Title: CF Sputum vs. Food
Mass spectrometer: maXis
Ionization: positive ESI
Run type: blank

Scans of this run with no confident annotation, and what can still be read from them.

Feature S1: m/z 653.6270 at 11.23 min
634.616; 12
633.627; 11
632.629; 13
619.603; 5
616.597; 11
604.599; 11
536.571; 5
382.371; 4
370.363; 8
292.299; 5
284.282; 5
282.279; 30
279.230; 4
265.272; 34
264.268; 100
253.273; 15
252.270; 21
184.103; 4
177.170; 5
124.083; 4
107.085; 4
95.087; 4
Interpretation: Tentatively the lipid Cer 41:1;O3 (C41H81NO4, [M+H]+). What was isolated is the M+1 isotope of that ion.

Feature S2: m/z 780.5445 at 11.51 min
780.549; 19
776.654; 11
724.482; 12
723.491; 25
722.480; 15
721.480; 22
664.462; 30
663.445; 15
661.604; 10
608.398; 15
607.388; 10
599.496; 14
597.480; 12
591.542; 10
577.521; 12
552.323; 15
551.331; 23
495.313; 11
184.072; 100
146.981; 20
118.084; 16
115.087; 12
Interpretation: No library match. No formula scored well. Neutral losses: C4H8 to 724.482. By mass alone: 115.087 C5H11N2O+.

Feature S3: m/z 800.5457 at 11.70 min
663.454; 12
660.612; 13
659.593; 19
608.395; 15 "C30H59NO9P+"
607.403; 10
553.337; 15
496.282; 12 "C26H43NO6P+"
495.281; 10
481.416; 10
185.075; 22
184.074; 100
140.083; 11
139.088; 28
138.103; 37
138.066; 11
137.107; 37
136.087; 10
136.061; 11 "C4H10NO4+"
136.020; 11
132.102; 12 "C6H14NO2+"
121.064; 21 "C8H9O+"
104.111; 10
Interpretation: Tentative composition C43H79NO10P+. Likely class: Glycerophospholipids.

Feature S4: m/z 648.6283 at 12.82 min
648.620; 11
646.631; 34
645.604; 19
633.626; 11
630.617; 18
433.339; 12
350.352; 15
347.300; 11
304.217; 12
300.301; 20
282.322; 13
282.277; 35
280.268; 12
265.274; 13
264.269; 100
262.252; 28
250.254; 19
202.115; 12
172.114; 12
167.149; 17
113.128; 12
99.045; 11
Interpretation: Likely formula C42H81NO3 ([M+H]+, ion C42H82NO3+).

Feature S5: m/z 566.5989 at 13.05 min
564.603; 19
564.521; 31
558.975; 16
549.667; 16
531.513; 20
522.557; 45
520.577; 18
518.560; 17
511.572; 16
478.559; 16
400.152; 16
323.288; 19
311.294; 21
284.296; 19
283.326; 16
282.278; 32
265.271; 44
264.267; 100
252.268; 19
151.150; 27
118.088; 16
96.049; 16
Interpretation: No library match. No formula scored well.

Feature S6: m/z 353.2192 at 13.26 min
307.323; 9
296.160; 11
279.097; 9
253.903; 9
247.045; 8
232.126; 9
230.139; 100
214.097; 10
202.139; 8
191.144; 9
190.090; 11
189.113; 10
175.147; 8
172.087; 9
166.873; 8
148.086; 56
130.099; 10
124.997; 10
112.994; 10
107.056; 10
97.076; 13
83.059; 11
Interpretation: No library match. No formula scored well. By mass alone: 97.076 C5H9N2+.

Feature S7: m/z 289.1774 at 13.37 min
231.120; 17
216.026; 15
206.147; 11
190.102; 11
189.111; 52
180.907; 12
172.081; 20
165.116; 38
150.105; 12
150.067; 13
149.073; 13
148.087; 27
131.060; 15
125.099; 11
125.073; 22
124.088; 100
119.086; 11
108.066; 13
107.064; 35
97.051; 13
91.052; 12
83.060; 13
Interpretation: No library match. No formula scored well. By mass alone: 148.087 C8H10N3+, 119.086 C9H11+, 97.051 C3H5N4+, 83.060 C4H7N2+.
